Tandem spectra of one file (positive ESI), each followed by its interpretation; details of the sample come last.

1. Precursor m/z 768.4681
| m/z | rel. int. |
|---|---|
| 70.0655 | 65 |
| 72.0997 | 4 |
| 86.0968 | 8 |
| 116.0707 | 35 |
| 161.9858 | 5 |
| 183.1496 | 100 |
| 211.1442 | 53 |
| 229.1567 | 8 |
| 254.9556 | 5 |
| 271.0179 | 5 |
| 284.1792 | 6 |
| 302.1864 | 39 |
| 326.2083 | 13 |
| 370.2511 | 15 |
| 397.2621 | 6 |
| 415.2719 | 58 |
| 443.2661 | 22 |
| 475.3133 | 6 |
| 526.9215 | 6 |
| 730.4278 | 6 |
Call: Fragments with one fitting formula: 116.0707 C5H10NO2+, 86.0968 C5H12N+, 70.0655 C4H8N+. Formula: undetermined. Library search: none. Eluted at 8.3 min.

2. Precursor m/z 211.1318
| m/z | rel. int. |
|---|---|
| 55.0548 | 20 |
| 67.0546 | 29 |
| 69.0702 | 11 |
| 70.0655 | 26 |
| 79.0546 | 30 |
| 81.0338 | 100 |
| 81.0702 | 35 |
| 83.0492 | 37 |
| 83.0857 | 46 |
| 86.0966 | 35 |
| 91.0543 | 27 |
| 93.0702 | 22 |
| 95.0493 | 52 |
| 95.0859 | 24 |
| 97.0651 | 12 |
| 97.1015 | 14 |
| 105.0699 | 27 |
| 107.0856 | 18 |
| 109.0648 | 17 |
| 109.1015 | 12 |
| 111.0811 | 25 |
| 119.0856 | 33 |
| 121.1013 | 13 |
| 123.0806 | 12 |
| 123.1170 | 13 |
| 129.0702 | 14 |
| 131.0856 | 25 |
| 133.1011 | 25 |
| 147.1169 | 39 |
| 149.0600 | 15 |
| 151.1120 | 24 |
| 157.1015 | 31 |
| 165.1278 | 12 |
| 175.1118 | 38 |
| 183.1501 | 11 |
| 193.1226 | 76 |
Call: Precursor loses 2 H2O to 175.1118. Fragments with one fitting formula: 165.1278 C11H17O+, 151.1120 C10H15O+, 147.1169 C11H15+, 133.1011 C10H13+, 123.1170 C9H15+, 123.0806 C8H11O+, 121.1013 C9H13+, 119.0856 C9H11+, 111.0811 C7H11O+, 109.1015 C8H13+, 109.0648 C7H9O+, 107.0856 C8H11+, 105.0699 C8H9+, 97.1015 C7H13+, 97.0651 C6H9O+, 95.0859 C7H11+, 95.0493 C6H7O+, 93.0702 C7H9+, 91.0543 C7H7+, 86.0966 C5H12N+, 83.0857 C6H11+, 83.0492 C5H7O+, 81.0702 C6H9+, 81.0338 C5H5O+, 79.0546 C6H7+, 69.0702 C5H9+, 67.0546 C5H7+, 55.0548 C4H7+. Formula: undetermined. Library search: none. Eluted at 8.3 min.

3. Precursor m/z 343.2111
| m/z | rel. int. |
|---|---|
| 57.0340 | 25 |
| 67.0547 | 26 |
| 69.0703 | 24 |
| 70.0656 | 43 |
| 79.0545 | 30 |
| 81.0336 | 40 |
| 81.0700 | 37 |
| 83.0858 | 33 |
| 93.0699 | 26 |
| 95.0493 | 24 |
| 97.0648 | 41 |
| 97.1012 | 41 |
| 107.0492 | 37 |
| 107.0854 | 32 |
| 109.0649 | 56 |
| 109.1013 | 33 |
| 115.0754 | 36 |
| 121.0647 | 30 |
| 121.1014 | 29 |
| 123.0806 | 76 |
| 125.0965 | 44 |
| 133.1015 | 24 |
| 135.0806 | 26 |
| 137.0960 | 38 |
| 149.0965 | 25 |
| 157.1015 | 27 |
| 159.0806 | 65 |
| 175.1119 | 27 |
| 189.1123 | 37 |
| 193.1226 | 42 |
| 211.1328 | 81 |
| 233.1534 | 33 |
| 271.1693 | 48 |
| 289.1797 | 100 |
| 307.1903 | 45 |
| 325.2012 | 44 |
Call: Precursor loses H2O to 325.2012, 2 H2O to 307.1903, 3 H2O to 289.1797. Fragments with one fitting formula: 157.1015 C12H13+, 149.0965 C10H13O+, 137.0960 C9H13O+, 135.0806 C9H11O+, 133.1015 C10H13+, 125.0965 C8H13O+, 123.0806 C8H11O+, 121.1014 C9H13+, 121.0647 C8H9O+, 115.0754 C6H11O2+, 109.1013 C8H13+, 109.0649 C7H9O+, 107.0854 C8H11+, 107.0492 C7H7O+, 97.1012 C7H13+, 97.0648 C6H9O+, 95.0493 C6H7O+, 93.0699 C7H9+, 83.0858 C6H11+, 81.0700 C6H9+, 81.0336 C5H5O+, 79.0545 C6H7+, 70.0656 C4H8N+, 69.0703 C5H9+, 67.0547 C5H7+, 57.0340 C3H5O+. Formula: undetermined. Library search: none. Eluted at 8.4 min.

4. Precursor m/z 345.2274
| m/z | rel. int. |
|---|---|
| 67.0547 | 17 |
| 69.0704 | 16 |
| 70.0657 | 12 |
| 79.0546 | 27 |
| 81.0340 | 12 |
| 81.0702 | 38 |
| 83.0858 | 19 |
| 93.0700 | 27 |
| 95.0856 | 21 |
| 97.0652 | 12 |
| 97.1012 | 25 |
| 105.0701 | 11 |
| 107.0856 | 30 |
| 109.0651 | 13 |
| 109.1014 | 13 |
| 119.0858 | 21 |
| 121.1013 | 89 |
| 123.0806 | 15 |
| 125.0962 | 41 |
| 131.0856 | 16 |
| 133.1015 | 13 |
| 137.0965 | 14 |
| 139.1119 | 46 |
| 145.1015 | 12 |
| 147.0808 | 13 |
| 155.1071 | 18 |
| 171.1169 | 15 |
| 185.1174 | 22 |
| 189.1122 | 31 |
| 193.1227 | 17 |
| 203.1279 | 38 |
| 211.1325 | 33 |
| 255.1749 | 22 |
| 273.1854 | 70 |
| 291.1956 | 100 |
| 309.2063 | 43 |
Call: Precursor loses 2 H2O to 309.2063, 3 H2O to 291.1956. Fragments with one fitting formula: 155.1071 C9H15O2+, 145.1015 C11H13+, 139.1119 C9H15O+, 137.0965 C9H13O+, 133.1015 C10H13+, 131.0856 C10H11+, 125.0962 C8H13O+, 123.0806 C8H11O+, 121.1013 C9H13+, 119.0858 C9H11+, 109.1014 C8H13+, 109.0651 C7H9O+, 107.0856 C8H11+, 105.0701 C8H9+, 97.1012 C7H13+, 97.0652 C6H9O+, 95.0856 C7H11+, 93.0700 C7H9+, 83.0858 C6H11+, 81.0702 C6H9+, 81.0340 C5H5O+, 79.0546 C6H7+, 70.0657 C4H8N+, 69.0704 C5H9+, 67.0547 C5H7+. Formula: undetermined. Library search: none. Eluted at 8.5 min.

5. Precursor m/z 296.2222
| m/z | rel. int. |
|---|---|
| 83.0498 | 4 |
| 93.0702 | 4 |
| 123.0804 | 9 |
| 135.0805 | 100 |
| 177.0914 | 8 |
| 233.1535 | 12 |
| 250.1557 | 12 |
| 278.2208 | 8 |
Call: C17H30NO3+; most likely C17H26O3 as [M+NH4]+. No structure assigned. Estimated probability 0.71. Eluted at 8.6 min.
Annotated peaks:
- 83.0498: C5H7O+
- 93.0702: C7H9+
- 123.0804: C8H11O+
- 135.0805: C9H11O+
- 233.1535: C15H21O2+ (C2H9NO lost)
- 250.1557: C15H22O3+•

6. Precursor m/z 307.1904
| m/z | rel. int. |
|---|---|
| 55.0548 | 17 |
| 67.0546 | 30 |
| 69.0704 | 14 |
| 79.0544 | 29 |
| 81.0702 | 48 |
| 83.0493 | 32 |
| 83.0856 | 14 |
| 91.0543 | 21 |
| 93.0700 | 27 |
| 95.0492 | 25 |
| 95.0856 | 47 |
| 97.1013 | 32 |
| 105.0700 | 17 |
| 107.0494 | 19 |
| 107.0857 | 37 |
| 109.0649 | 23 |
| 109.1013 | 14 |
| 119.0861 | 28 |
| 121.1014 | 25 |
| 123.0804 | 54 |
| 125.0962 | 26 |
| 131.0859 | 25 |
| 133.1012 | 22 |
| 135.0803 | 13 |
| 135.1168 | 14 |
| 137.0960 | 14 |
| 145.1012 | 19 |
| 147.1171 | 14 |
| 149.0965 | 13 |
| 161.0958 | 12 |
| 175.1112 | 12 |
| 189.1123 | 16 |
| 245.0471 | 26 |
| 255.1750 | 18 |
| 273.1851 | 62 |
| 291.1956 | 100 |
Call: Ion formula C18H27O4+; adduct and structure open. Estimated probability 0.96. Eluted at 8.6 min.
Annotated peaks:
- 55.0548: C4H7+
- 67.0546: C5H7+
- 69.0704: C5H9+
- 79.0544: C6H7+
- 81.0702: C6H9+
- 83.0493: C5H7O+
- 83.0856: C6H11+
- 91.0543: C7H7+
- 93.0700: C7H9+
- 95.0492: C6H7O+
- 95.0856: C7H11+
- 97.1013: C7H13+
- 105.0700: C8H9+
- 107.0494: C7H7O+
- 107.0857: C8H11+
- 109.0649: C7H9O+
- 109.1013: C8H13+
- 119.0861: C9H11+
- 121.1014: C9H13+
- 123.0804: C8H11O+
- 125.0962: C8H13O+
- 131.0859: C10H11+
- 133.1012: C10H13+
- 135.0803: C9H11O+
- 135.1168: C10H15+
- 137.0960: C9H13O+
- 145.1012: C11H13+
- 147.1171: C11H15+
- 149.0965: C10H13O+
- 161.0958: C11H13O+
- 175.1112: C12H15O+
- 189.1123: C9H17O4+

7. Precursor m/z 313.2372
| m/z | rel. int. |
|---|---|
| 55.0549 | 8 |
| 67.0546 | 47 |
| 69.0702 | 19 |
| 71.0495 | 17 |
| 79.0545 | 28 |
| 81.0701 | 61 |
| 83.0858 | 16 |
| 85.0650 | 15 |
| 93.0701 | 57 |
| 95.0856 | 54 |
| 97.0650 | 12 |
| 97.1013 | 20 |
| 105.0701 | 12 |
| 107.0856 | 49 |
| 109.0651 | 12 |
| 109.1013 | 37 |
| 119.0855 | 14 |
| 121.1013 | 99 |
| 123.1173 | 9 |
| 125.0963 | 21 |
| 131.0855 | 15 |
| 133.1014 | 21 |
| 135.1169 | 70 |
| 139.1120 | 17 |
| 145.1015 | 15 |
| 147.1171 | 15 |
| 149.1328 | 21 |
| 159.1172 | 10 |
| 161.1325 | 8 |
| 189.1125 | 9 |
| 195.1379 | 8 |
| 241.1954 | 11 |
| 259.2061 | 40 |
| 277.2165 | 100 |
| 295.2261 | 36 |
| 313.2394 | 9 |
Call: A weak lead: FA 18:1;O3, C18H34O5, [M+H-H2O]+. Estimated probability 0.50. Eluted at 8.7 min.
Annotated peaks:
- 55.0549: C4H7+
- 67.0546: C5H7+
- 69.0702: C5H9+
- 71.0495: C4H7O+
- 79.0545: C6H7+
- 81.0701: C6H9+
- 83.0858: C6H11+
- 85.0650: C5H9O+
- 93.0701: C7H9+
- 95.0856: C7H11+
- 97.0650: C6H9O+
- 97.1013: C7H13+
- 105.0701: C8H9+
- 107.0856: C8H11+
- 109.0651: C7H9O+
- 109.1013: C8H13+
- 119.0855: C9H11+
- 121.1013: C9H13+
- 123.1173: C9H15+
- 125.0963: C8H13O+
- 131.0855: C10H11+
- 133.1014: C10H13+
- 135.1169: C10H15+
- 139.1120: C9H15O+
- 145.1015: C11H13+
- 147.1171: C11H15+
- 149.1328: C11H17+
- 159.1172: C12H15+
- 161.1325: C12H17+
- 189.1125: C9H17O4+
- 195.1379: C12H19O2+
- 241.1954: C18H25+ (H8O4 lost)
- 259.2061: C18H27O+ (3 H2O lost)
- 277.2165: C18H29O2+ (2 H2O lost)
- 295.2261: C18H31O3+ (H2O lost)
- 313.2394: C18H33O4+ (precursor)

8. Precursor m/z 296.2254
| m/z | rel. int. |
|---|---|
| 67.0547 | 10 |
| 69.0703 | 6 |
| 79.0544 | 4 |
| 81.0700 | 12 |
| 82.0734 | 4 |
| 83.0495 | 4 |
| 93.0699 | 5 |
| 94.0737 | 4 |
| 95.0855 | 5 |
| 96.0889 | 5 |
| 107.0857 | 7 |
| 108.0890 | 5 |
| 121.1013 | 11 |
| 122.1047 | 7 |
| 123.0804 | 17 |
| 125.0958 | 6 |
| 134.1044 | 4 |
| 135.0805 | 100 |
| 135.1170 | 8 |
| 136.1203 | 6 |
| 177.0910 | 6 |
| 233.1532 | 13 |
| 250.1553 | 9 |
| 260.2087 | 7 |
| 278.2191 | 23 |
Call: Fragments with one fitting formula: 93.0699 C7H9+, 81.0700 C6H9+, 69.0703 C5H9+, 67.0547 C5H7+. Formula: undetermined. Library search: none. Eluted at 8.7 min.

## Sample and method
Source given for the study: 818|Bacteroides thetaiotaomicron
MS platform: Q Exactive
Extract: C18 SPE, methanol-water (1:1)
Method: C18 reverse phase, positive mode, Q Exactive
Time: 0 h
Treatment: Pickles extract
Medium: PSB
Data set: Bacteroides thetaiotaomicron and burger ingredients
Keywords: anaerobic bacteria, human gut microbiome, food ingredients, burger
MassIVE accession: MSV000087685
